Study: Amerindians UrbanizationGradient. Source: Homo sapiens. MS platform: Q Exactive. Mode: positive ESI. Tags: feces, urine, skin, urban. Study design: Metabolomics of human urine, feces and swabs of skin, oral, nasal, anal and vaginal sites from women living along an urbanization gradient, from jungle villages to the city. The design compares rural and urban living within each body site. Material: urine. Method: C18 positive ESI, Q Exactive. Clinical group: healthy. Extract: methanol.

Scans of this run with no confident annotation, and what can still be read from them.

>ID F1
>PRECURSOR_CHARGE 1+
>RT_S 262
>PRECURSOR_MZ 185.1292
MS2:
126.092(999) (C7H12NO+ (loss of C2H5NO)); 125.108(260) (C7H13N2+ (loss of C2H4O2)); 185.129(209) (precursor);
84.960(191); 143.118(132) (C7H15N2O+ (loss of C2H2O)); 100.076(59) (C5H10NO+ (loss of C4H7NO));
98.060(57) (C5H8NO+ (loss of C4H9NO)); 102.970(46); 83.086(41) (C6H11+)
Assignment: C9H17N2O2+; most likely C9H16N2O2 as [M+H]+. No structure assigned.
Ranked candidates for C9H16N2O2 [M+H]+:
N-[3-(2-oxopyrrolidin-1-yl)propyl]acetamide, CC(=O)NCCCN1CCCC1=O 35%
none of these 65%

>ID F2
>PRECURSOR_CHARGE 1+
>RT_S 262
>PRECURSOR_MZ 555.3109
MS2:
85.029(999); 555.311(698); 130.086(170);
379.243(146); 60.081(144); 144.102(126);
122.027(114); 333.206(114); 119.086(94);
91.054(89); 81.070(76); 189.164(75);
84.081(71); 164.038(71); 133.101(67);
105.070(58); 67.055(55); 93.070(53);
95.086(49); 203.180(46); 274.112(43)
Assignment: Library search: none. Ranked ion formulas (unconfirmed): C28H47N2O7S+, score 0.15. Fragments with one fitting formula: 144.102 C7H14NO2+, 133.101 C10H13+, 119.086 C9H11+, 105.070 C8H9+, 93.070 C7H9+, 91.054 C7H7+, 85.029 C4H5O2+, 84.081 C5H10N+, 81.070 C6H9+, 67.055 C5H7+, 60.081 C3H10N+. Possible markers: 85.029 (the acylcarnitine marker).

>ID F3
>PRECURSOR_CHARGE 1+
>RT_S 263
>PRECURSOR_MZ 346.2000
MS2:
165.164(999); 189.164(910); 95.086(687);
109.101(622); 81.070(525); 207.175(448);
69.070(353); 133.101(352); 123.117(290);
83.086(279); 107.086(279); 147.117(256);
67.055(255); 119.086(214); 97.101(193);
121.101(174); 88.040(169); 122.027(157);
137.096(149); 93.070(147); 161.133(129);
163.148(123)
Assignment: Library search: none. Ranked ion formulas (unconfirmed): C20H28NO4+, score 0.55. Assuming C20H28NO4+: assigned ions: 207.175 C14H23O+, 189.164 C14H21+, 165.164 C12H21+, 163.148 C12H19+, 161.133 C12H17+, 147.117 C11H15+, 137.096 C9H13O+, 133.101 C10H13+, 123.117 C9H15+, 121.101 C9H13+, 119.086 C9H11+, 109.101 C8H13+, 107.086 C8H11+, 97.101 C7H13+, 95.086 C7H11+, 93.070 C7H9+, 83.086 C6H11+, 81.070 C6H9+, 69.070 C5H9+, 67.055 C5H7+.

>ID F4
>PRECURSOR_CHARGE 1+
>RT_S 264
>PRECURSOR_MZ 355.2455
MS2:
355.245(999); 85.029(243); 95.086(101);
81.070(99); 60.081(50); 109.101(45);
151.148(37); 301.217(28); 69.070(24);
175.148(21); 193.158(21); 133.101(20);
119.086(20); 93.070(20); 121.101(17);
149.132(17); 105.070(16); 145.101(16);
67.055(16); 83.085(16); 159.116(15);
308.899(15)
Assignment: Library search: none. No formula scored well. Fragments with one fitting formula: 159.116 C12H15+, 151.148 C11H19+, 149.132 C11H17+, 145.101 C11H13+, 133.101 C10H13+, 121.101 C9H13+, 119.086 C9H11+, 109.101 C8H13+, 105.070 C8H9+, 95.086 C7H11+, 93.070 C7H9+, 85.029 C4H5O2+, 83.085 C6H11+, 81.070 C6H9+, 69.070 C5H9+, 67.055 C5H7+, 60.081 C3H10N+. Possible markers: 85.029 (the acylcarnitine marker).

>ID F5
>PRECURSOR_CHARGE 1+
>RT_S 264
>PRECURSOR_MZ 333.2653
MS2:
279.232(999) (C18H31O2+ (loss of 3 H2O)); 81.070(755) (C6H9+); 95.086(690) (C7H11+);
109.101(478) (C8H13+); 57.070(464) (C4H9+); 67.055(438) (C5H7+);
85.101(328) (C6H13+); 113.096(316) (C7H13O+); 135.117(304) (C10H15+);
127.112(293) (C8H15O+); 121.101(291) (C9H13+); 69.070(256) (C5H9+);
133.101(249) (C10H13+); 123.117(234) (C9H15+); 85.065(224) (C5H9O+);
107.086(218) (C8H11+); 93.070(212) (C7H9+); 187.133(182) (C10H19O3+);
261.221(173) (C18H29O+ (loss of H8O4)); 119.086(155) (C9H11+); 147.117(146) (C11H15+);
79.055(145) (C6H7+)
Assignment: Best ion formula, uncertain: C18H37O5+. Another ion of the same compound would help confirm this.

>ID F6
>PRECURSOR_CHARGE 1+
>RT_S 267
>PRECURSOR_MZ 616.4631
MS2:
59.050(999) (C3H7O+); 117.091(410) (C6H13O2+); 175.133(147) (C9H19O3+);
57.034(68) (C3H5O+); 233.175(55) (C12H25O4+); 202.084(54);
313.152(52); 115.076(44) (C6H11O2+)
Assignment: Likely PPG (10), CC(O)COC(C)COC(C)COC(C)COC(C)COC(C)COC(C)COC(C)COC(C)COC(C)CO (C30H62O11, [M+NH4]+). Class: Organooxygen compounds.
Ranked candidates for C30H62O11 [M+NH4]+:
PPG (10), CC(O)COC(C)COC(C)COC(C)COC(C)COC(C)COC(C)COC(C)COC(C)COC(C)CO 81%
CC(O)COC(C)COC(C)COC(C)COC(C)COCC(C)OCC(C)OCC(C)OCC(C)OCC(C)O 6%
none of these 13%

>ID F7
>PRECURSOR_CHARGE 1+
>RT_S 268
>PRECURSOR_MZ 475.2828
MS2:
345.221(999) (C17H33N2O3S+); 457.272(418) (C23H41N2O5S+ (loss of H2O)); 250.180(355) (C15H24NO2+);
86.060(224) (C4H8NO+); 229.126(219) (C12H21O2S+); 95.086(197) (C7H11+);
257.157(196) (C14H25O2S+); 115.087(164) (C5H11N2O+); 169.105(151) (C10H17S+);
81.070(120) (C6H9+); 179.143(103) (C12H19O+); 161.133(94) (C12H17+);
109.102(90) (C8H13+); 142.087(89) (C7H12NO2+); 119.086(84) (C9H11+);
211.115(84) (C12H19OS+); 327.209(82) (C17H31N2O2S+); 265.216(70) (C17H29O2+);
132.048(43) (C5H10NOS+); 135.117(41) (C10H15+)
Assignment: C23H43N2O6S+; most likely C23H42N2O6S as [M+H]+. No structure assigned.

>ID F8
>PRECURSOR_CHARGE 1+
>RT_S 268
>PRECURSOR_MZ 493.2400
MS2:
299.200(999); 317.211(875); 95.086(475) (C7H11+);
257.190(398) (C18H25O+); 113.096(369) (C7H13O+); 263.201(352) (C17H27O2+);
137.096(306) (C9H13O+); 109.101(257) (C8H13+); 121.101(255) (C9H13+);
133.101(240) (C10H13+); 165.092(233) (C10H13O2+); 69.070(212) (C5H9+);
81.070(198) (C6H9+); 239.179(182) (C18H23+); 159.117(168) (C12H15+);
85.029(167) (C4H5O2+); 139.112(161) (C9H15O+); 119.086(159) (C9H11+);
93.070(149) (C7H9+); 301.182(145); 141.018(144) (C6H5O4+);
163.112(144) (C11H15O+)
Assignment: C24H38NaO9+; most likely C24H38O9 as [M+Na]+. No structure assigned. This scan alone may not settle the call.
